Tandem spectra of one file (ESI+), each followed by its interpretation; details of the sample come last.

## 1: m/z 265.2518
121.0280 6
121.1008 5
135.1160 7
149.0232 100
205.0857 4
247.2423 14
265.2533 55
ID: Composition C18H33O+; not identified further. Some main peaks are unassigned, so the spectrum may be mixed. RT 484 s.

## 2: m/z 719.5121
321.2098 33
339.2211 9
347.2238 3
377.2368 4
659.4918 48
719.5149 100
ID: Losses from the precursor: C2H4O2 to 659.4918. Formula candidates: C41H72N2O6P+, score 0.08. RT 485 s.

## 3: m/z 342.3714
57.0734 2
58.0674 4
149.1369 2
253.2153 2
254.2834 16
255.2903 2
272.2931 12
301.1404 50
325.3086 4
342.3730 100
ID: Tentative composition C22H48NO+. RT 464 s.

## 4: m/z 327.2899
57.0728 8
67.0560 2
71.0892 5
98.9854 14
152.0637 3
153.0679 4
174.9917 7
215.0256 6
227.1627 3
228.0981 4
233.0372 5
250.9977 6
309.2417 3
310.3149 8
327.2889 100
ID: Tentative composition C20H39O3+. This scan alone may not settle the call. RT 489 s.

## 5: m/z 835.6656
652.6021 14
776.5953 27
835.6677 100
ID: Likely the lipid SM 42:2;O2 (C47H93N2O6P, [M+Na]+). Confidence 0.82. RT 470 s.
Peak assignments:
- 776.5953: C44H84NNaO6P+
- 835.6677: C47H93N2NaO6P+ (precursor)

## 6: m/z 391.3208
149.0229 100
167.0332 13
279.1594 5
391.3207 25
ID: Likely formula C25H42O3 ([M+H]+, ion C25H43O3+). RT 502 s.

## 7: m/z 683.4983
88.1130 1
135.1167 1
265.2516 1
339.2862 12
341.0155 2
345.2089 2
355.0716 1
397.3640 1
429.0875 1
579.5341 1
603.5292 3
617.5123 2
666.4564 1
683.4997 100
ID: Tentative composition C39H72O7P+. Confidence 0.73. RT 480 s.
Peak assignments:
- 135.1167: C10H15+
- 265.2516: C18H33O+
- 339.2862: C21H39O3+
- 397.3640: C25H49O3+
- 579.5341: C37H71O4+
- 683.4997: C39H72O7P+ (precursor)

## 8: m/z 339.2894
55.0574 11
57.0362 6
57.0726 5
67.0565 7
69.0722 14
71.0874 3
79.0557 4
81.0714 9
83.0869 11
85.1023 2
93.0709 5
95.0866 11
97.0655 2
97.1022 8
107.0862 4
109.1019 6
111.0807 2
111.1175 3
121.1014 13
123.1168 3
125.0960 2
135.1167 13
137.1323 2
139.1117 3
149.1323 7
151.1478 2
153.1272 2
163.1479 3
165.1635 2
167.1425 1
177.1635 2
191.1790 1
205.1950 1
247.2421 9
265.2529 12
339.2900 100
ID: Composition C21H39O3+; not identified further. Confidence 1.00. RT 484 s.
Peak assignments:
- 93.0709: C7H9+
- 95.0866: C7H11+
- 97.0655: C6H9O+
- 97.1022: C7H13+
- 107.0862: C8H11+
- 109.1019: C8H13+
- 111.0807: C7H11O+
- 111.1175: C8H15+
- 121.1014: C9H13+
- 123.1168: C9H15+
- 125.0960: C8H13O+
- 135.1167: C10H15+
- 137.1323: C10H17+
- 139.1117: C9H15O+
- 149.1323: C11H17+
- 151.1478: C11H19+
- 153.1272: C10H17O+
- 163.1479: C12H19+
- 165.1635: C12H21+
- 167.1425: C11H19O+
- 177.1635: C13H21+
- 191.1790: C14H23+
- 205.1950: C15H25+
- 247.2421: C18H31+
- 265.2529: C18H33O+
- 339.2900: C21H39O3+ (precursor)

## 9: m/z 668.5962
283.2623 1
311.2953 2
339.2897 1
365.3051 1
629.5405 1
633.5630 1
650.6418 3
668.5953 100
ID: Composition C42H79NNaO3+; not identified further. This ion alone may not settle the call. Confidence 0.96. RT 491 s.
Peak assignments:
- 283.2623: C18H35O2+
- 311.2953: C20H39O2+
- 339.2897: C21H39O3+
- 365.3051: C23H41O3+
- 668.5953: C42H79NNaO3+ (precursor)

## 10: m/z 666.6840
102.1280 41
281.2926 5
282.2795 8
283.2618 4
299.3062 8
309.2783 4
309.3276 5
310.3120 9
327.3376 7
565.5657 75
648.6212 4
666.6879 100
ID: Low-mass fragments fit 102.1280 C6H16N+. Formula candidates: C42H88N3O2+, score 0.09. RT 465 s.

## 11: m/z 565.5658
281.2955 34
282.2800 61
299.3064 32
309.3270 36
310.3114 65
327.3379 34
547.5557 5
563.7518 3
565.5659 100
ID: [M+H]+ of C36H72N2O2; a weak lead is N-[2-(hexadecanoylamino)ethyl]octadecanamide, CCCCCCCCCCCCCCCCCC(=O)NCCNC(=O)CCCCCCCCCCCCCCC or something close to it. Confidence 0.57. RT 489 s.
Peak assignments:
- 281.2955: C18H37N2+
- 282.2800: C18H36NO+
- 299.3064: C18H39N2O+
- 309.3270: C20H41N2+
- 310.3114: C20H40NO+
- 327.3379: C20H43N2O+
- 547.5557: C36H71N2O+
- 565.5659: C36H73N2O2+ (precursor)
Structure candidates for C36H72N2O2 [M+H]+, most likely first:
- N-[2-(hexadecanoylamino)ethyl]octadecanamide, CCCCCCCCCCCCCCCCCC(=O)NCCNC(=O)CCCCCCCCCCCCCCC 0.57
- none of these 0.43

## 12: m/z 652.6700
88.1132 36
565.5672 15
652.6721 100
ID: Low-mass fragments fit 88.1132 C5H14N+. Formula candidates: C46H86N+, score 0.18. RT 462 s.

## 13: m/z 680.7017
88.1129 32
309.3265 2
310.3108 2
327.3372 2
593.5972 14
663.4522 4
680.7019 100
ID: Low-mass fragments fit 88.1129 C5H14N+. Formula candidates: C48H90N+, score 0.23; C43H90N3O2+, score 0.09. RT 493 s.

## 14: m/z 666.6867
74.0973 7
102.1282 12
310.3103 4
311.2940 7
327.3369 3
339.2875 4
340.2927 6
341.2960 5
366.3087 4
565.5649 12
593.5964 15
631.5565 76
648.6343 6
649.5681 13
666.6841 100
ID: Low-mass fragments fit 102.1282 C6H16N+, 74.0973 C4H12N+. RT 495 s.

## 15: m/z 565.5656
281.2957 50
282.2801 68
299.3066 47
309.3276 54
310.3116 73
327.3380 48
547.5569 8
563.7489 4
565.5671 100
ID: [M+H]+ of C36H72N2O2; a weak lead is N-[2-(hexadecanoylamino)ethyl]octadecanamide, CCCCCCCCCCCCCCCCCC(=O)NCCNC(=O)CCCCCCCCCCCCCCC or something close to it. Confidence 0.57. RT 469 s.
Peak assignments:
- 281.2957: C18H37N2+
- 282.2801: C18H36NO+
- 299.3066: C18H39N2O+
- 309.3276: C20H41N2+
- 310.3116: C20H40NO+
- 327.3380: C20H43N2O+
- 547.5569: C36H71N2O+
- 565.5671: C36H73N2O2+ (precursor)
Structure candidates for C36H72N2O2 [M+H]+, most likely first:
- N-[2-(hexadecanoylamino)ethyl]octadecanamide, CCCCCCCCCCCCCCCCCC(=O)NCCNC(=O)CCCCCCCCCCCCCCC 0.57
- none of these 0.43

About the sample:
Source: Homo sapiens
Material: cells
Time: 24 h
Genotype: GCKR knockdown
Medium: delipidated serum DMEM
Treatment: oleic acid
Strain: Huh7 Lok cell line
Method: QTOF positive mode
Dose: 200 uM
Project: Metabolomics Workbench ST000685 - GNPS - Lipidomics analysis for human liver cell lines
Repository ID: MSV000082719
